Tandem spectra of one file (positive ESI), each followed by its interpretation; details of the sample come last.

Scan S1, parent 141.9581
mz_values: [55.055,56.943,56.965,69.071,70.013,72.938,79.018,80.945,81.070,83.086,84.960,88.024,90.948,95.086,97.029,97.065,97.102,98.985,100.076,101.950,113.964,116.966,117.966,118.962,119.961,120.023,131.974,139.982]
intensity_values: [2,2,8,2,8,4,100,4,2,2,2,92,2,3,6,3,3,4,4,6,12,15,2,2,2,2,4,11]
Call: No formula scored well. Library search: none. Retention time: 2.1 min.

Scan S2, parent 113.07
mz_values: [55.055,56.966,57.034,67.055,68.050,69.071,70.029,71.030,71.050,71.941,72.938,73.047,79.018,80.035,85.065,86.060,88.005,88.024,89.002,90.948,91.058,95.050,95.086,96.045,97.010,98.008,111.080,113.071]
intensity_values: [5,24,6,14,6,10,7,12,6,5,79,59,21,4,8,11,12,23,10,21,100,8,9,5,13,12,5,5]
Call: Low-mass fragments fit 86.060 C4H8NO+, 69.071 C5H9+, 67.055 C5H7+. No formula scored well. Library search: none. Retention time: 2.1 min.

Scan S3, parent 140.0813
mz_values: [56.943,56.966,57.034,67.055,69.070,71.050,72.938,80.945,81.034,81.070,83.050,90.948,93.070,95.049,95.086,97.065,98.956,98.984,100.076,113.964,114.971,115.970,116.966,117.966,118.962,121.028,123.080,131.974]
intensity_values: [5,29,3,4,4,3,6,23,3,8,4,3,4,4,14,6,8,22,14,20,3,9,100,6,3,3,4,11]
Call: Low-mass fragments fit 97.065 C6H9O+. No formula scored well. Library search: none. Retention time: 2.1 min.

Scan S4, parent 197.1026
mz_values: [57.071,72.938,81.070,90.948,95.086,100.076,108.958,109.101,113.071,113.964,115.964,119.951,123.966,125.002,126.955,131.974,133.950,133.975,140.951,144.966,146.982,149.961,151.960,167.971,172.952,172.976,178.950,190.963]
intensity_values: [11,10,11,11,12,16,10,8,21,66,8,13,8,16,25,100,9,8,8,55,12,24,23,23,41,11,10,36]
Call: Low-mass fragments fit 113.071 C5H9N2O+, 100.076 C5H10NO+, 57.071 C4H9+. No formula scored well. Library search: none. Retention time: 2.1 min.

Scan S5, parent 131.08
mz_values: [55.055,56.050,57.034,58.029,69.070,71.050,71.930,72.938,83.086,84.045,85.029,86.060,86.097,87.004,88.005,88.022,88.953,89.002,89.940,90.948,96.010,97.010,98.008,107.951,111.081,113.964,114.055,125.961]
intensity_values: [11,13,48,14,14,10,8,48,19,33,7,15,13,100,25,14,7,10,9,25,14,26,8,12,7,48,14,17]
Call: Low-mass fragments fit 114.055 C5H8NO2+, 86.060 C4H8NO+, 84.045 C4H6NO+. No formula scored well. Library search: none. Retention time: 2.1 min.

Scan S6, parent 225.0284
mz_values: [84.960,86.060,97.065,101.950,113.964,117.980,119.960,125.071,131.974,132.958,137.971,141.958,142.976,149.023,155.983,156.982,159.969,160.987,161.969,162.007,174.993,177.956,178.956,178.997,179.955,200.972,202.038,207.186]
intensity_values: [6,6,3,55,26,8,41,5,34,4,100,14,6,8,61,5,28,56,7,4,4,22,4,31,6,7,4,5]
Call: Likely inorganic or metal-containing ion. This scan alone may not settle the call. (p = 0.56). Retention time: 2.1 min.

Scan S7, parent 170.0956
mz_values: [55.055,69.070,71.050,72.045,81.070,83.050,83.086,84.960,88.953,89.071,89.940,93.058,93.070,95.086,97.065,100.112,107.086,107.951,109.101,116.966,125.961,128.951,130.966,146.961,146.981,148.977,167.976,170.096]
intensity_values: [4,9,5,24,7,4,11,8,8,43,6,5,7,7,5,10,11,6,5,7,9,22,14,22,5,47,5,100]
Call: Low-mass fragments fit 107.086 C8H11+, 93.070 C7H9+, 69.070 C5H9+. No formula scored well. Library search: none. Retention time: 2.1 min.

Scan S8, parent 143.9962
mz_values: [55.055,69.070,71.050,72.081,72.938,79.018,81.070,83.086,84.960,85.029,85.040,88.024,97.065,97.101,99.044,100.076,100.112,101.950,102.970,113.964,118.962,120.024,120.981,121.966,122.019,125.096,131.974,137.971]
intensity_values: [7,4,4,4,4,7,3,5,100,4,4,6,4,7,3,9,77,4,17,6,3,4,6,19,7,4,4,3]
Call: Low-mass fragments fit 79.018 C5H3O+. No formula scored well. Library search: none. Retention time: 2.1 min.

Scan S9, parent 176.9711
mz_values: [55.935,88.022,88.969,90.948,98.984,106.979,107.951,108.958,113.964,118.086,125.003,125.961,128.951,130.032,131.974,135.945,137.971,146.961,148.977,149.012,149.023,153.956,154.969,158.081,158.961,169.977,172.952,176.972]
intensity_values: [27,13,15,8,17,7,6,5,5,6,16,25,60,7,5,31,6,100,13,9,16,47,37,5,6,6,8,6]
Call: Likely inorganic or metal-containing ion. (p = 0.80). Retention time: 2.2 min.

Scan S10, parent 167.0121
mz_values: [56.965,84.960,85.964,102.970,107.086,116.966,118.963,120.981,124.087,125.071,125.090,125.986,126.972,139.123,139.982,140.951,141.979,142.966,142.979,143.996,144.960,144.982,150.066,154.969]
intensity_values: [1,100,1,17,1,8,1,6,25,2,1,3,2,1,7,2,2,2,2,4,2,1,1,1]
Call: Likely inorganic or metal-containing ion. (p = 0.80). Retention time: 2.3 min.

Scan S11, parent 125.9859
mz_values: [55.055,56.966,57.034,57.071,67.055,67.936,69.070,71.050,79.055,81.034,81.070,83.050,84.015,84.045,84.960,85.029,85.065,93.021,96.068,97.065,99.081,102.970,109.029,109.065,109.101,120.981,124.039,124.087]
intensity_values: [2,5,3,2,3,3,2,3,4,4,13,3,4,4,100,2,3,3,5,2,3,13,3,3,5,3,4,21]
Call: No formula scored well. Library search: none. Retention time: 2.3 min.

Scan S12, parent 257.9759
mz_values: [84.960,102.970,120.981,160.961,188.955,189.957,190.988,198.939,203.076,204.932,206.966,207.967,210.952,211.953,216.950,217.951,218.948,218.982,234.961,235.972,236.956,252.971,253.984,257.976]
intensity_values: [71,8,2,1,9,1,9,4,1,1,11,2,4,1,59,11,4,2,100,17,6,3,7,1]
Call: Likely inorganic or metal-containing ion. (p = 0.80). Retention time: 2.3 min.

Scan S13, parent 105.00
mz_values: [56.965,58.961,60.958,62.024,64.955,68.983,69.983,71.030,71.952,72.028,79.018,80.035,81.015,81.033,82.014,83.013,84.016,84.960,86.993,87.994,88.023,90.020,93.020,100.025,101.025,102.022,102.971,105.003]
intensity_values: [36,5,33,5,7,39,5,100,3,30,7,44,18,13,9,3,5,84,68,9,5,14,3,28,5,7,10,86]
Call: No formula scored well. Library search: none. Retention time: 2.4 min.

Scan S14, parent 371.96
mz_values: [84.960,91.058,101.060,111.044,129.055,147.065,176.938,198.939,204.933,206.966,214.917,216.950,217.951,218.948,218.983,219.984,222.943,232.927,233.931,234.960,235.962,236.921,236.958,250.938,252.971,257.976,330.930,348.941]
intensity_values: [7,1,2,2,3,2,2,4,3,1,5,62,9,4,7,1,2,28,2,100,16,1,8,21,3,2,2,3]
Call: Likely inorganic or metal-containing ion. (p = 0.65). Retention time: 2.4 min.

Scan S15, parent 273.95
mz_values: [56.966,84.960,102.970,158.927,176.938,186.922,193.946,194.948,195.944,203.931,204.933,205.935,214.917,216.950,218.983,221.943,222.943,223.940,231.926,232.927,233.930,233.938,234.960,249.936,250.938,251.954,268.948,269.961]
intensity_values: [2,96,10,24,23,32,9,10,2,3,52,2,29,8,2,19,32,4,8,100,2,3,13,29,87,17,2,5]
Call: Likely inorganic or metal-containing ion. (p = 0.80). Retention time: 2.4 min.

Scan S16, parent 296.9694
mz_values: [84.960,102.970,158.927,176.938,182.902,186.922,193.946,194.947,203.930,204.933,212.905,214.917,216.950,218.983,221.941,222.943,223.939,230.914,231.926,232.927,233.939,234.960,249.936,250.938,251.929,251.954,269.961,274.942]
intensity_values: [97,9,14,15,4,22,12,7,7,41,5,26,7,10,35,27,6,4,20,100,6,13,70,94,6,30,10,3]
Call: Likely inorganic or metal-containing ion. (p = 0.80). Retention time: 2.4 min.

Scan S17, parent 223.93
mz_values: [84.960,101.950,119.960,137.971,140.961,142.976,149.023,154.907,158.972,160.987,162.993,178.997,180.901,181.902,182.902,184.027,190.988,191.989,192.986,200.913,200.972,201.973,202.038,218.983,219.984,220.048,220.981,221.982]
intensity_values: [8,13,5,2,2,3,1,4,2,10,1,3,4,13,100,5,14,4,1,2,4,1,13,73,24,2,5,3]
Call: Likely inorganic or metal-containing ion. (p = 0.65). Retention time: 2.4 min.

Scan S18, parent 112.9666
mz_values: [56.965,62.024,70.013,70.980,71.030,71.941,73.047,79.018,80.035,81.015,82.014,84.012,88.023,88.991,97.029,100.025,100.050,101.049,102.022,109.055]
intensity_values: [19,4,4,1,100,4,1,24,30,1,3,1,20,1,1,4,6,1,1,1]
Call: No formula scored well. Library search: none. Retention time: 2.4 min.

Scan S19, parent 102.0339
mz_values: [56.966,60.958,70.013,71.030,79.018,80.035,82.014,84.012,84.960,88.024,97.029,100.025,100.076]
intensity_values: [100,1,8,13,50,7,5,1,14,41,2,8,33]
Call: No formula scored well. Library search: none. Retention time: 2.4 min.

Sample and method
Organism: Nostoc punctiforme
MS platform: Q Exactive
Preparation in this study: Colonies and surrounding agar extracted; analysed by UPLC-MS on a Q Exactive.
Strain: ATCC 29133 (PCC 73102)
Medium: BG110 agar (no nitrogen)
Extract: colony and surrounding agar
Genotype: pks2 knockout
Study: Nostoc punctiforme ATCC 29133
